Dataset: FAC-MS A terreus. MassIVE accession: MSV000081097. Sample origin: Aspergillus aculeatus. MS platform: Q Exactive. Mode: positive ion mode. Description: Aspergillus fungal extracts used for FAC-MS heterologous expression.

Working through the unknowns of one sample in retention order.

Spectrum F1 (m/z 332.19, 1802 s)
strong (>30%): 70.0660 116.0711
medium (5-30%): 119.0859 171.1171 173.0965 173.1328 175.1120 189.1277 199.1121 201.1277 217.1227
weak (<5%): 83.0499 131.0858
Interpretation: Small ions: 173.1328 C13H17+, 171.1171 C13H15+, 119.0859 C9H11+, 116.0711 C5H10NO2+, 70.0660 C4H8N+. Often a marker: 70.0660 (proline immonium); isomers are possible.

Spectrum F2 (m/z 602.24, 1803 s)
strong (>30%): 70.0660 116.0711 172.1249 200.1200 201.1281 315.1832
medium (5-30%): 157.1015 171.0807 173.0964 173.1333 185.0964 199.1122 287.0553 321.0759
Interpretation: Small ions: 173.1333 C13H17+, 157.1015 C12H13+, 116.0711 C5H10NO2+, 70.0660 C4H8N+. Often a marker: 70.0660 (proline immonium); isomers are possible.

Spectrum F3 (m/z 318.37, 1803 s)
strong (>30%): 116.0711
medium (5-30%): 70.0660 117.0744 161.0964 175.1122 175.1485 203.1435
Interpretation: Small ions: 116.0711 C5H10NO2+, 70.0660 C4H8N+. Often a marker: 70.0660 (proline immonium); isomers are possible.

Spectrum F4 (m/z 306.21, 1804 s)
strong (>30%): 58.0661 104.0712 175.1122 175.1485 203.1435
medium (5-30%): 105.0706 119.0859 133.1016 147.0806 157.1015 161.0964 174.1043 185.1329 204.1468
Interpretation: Small ions: 105.0706 C8H9+, 104.0712 C4H10NO2+, 58.0661 C3H8N+.

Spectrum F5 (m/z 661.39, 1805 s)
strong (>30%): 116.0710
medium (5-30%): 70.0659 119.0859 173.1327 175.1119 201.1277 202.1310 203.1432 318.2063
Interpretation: Small ions: 173.1327 C13H17+, 119.0859 C9H11+, 116.0710 C5H10NO2+, 70.0659 C4H8N+. Often a marker: 70.0659 (proline immonium); isomers are possible.

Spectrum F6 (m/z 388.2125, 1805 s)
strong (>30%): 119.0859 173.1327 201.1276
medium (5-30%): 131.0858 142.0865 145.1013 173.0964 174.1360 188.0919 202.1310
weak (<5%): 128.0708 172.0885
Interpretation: Small ions: 173.1327 C13H17+, 145.1013 C11H13+, 131.0858 C10H11+, 119.0859 C9H11+.

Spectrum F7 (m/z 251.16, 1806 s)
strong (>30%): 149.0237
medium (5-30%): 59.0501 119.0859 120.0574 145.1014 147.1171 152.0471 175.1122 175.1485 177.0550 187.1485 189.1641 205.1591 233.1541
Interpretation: Small ions: 119.0859 C9H11+, 59.0501 C3H7O+.

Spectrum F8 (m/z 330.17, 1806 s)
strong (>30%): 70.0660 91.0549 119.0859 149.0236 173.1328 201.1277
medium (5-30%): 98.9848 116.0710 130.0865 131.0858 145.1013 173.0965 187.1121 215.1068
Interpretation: Small ions: 173.1328 C13H17+, 145.1013 C11H13+, 131.0858 C10H11+, 119.0859 C9H11+, 116.0710 C5H10NO2+, 91.0549 C7H7+, 70.0660 C4H8N+. Often a marker: 91.0549 (benzyl or tropylium), 70.0660 (proline immonium); isomers are possible.

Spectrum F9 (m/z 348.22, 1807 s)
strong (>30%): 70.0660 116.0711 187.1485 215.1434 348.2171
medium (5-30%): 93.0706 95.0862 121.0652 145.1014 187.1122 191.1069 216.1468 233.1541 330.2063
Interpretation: Small ions: 145.1014 C11H13+, 121.0652 C8H9O+, 116.0711 C5H10NO2+, 95.0862 C7H11+, 93.0706 C7H9+, 70.0660 C4H8N+. Often a marker: 70.0660 (proline immonium); isomers are possible.

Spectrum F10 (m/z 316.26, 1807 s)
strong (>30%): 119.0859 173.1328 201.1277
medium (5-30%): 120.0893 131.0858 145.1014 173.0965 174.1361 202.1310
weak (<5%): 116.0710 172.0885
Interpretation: Unknown.

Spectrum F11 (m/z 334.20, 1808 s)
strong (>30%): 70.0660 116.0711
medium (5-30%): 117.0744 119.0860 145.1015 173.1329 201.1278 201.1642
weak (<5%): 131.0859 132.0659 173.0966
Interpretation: Small ions: 173.1329 C13H17+, 145.1015 C11H13+, 119.0860 C9H11+, 116.0711 C5H10NO2+, 70.0660 C4H8N+. Often a marker: 70.0660 (proline immonium); isomers are possible.

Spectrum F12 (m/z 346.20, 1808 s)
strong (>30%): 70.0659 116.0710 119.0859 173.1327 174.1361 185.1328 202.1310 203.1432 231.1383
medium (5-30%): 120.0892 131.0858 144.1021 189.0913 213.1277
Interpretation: Small ions: 173.1327 C13H17+, 131.0858 C10H11+, 119.0859 C9H11+, 116.0710 C5H10NO2+, 70.0659 C4H8N+. Often a marker: 70.0659 (proline immonium); isomers are possible.

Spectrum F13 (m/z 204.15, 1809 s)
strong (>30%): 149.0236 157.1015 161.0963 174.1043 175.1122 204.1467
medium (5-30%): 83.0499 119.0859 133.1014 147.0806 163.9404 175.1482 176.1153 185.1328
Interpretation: Small ions: 157.1015 C12H13+, 133.1014 C10H13+, 119.0859 C9H11+.

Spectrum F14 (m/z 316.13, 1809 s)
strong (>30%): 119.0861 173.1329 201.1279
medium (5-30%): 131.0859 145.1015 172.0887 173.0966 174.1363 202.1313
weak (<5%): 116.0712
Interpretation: Small ions: 173.1329 C13H17+, 145.1015 C11H13+, 131.0859 C10H11+, 119.0861 C9H11+.

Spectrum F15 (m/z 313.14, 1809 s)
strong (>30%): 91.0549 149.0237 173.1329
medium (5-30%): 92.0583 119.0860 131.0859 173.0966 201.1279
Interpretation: Small ions: 173.1329 C13H17+, 131.0859 C10H11+, 119.0860 C9H11+, 91.0549 C7H7+. Often a marker: 91.0549 (benzyl or tropylium); isomers are possible.

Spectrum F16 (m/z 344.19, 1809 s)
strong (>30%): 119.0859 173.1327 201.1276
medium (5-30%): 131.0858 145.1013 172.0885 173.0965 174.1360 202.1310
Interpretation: Small ions: 173.1327 C13H17+, 145.1013 C11H13+, 131.0858 C10H11+, 119.0859 C9H11+.

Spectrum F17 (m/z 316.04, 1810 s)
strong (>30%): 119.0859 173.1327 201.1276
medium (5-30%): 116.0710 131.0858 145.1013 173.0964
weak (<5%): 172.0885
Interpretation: No annotation.

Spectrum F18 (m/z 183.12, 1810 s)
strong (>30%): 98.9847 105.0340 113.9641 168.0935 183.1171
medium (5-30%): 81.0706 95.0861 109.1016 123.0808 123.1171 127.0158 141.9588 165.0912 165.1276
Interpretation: Small ions: 123.1171 C9H15+, 109.1016 C8H13+, 95.0861 C7H11+, 81.0706 C6H9+.

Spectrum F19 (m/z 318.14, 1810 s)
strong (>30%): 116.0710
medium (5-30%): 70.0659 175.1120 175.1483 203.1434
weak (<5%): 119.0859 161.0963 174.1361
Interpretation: Small ions: 116.0710 C5H10NO2+, 70.0659 C4H8N+. Often a marker: 70.0659 (proline immonium); isomers are possible.

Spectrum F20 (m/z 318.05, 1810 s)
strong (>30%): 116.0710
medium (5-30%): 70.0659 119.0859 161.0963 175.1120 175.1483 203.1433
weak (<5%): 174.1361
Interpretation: Small ions: 116.0710 C5H10NO2+, 70.0659 C4H8N+. Often a marker: 70.0659 (proline immonium); isomers are possible.

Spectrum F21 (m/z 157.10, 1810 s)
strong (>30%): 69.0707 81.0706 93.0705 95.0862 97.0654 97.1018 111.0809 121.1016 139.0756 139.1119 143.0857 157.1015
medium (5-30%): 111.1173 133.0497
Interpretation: Small ions: 143.0857 C11H11+, 121.1016 C9H13+, 95.0862 C7H11+, 93.0705 C7H9+, 81.0706 C6H9+, 69.0707 C5H9+.

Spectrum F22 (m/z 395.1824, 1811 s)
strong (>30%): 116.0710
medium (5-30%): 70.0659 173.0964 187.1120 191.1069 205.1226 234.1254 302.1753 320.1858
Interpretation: Small ions: 116.0710 C5H10NO2+, 70.0659 C4H8N+. Often a marker: 70.0659 (proline immonium); isomers are possible.

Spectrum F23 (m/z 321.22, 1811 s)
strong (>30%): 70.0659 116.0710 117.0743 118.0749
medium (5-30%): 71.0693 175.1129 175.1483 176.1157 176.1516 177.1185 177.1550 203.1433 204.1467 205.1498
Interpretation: Small ions: 116.0710 C5H10NO2+, 70.0659 C4H8N+. Often a marker: 70.0659 (proline immonium); isomers are possible.

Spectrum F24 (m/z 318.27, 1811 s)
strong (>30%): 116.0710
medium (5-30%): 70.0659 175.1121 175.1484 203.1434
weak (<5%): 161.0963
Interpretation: Small ions: 116.0710 C5H10NO2+, 70.0659 C4H8N+. Often a marker: 70.0659 (proline immonium); isomers are possible.

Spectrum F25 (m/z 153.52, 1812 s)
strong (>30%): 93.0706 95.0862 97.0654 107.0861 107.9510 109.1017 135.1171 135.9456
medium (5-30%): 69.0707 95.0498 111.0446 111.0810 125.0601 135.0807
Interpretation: Unknown.

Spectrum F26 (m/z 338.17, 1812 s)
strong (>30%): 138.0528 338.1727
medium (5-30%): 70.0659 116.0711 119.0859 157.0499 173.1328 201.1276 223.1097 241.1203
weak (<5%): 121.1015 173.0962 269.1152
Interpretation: Small ions: 173.1328 C13H17+, 119.0859 C9H11+, 116.0711 C5H10NO2+, 70.0659 C4H8N+.

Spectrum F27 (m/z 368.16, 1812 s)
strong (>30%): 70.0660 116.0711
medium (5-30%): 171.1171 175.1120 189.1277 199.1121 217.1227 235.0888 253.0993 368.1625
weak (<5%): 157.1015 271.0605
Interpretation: Small ions: 171.1171 C13H15+, 116.0711 C5H10NO2+, 70.0660 C4H8N+. Often a marker: 70.0660 (proline immonium); isomers are possible.

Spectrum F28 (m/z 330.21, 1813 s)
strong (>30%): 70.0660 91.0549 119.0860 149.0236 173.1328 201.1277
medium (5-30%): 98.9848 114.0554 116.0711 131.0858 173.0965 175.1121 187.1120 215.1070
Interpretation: Small ions: 119.0860 C9H11+, 116.0711 C5H10NO2+, 114.0554 C5H8NO2+, 91.0549 C7H7+, 70.0660 C4H8N+. Often a marker: 91.0549 (benzyl or tropylium), 70.0660 (proline immonium); isomers are possible.

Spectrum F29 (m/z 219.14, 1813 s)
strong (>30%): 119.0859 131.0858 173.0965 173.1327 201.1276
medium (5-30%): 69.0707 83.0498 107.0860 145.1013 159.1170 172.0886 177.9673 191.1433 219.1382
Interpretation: Small ions: 173.1327 C13H17+, 159.1170 C12H15+, 145.1013 C11H13+, 131.0858 C10H11+, 119.0859 C9H11+, 107.0860 C8H11+, 83.0498 C5H7O+, 69.0707 C5H9+.
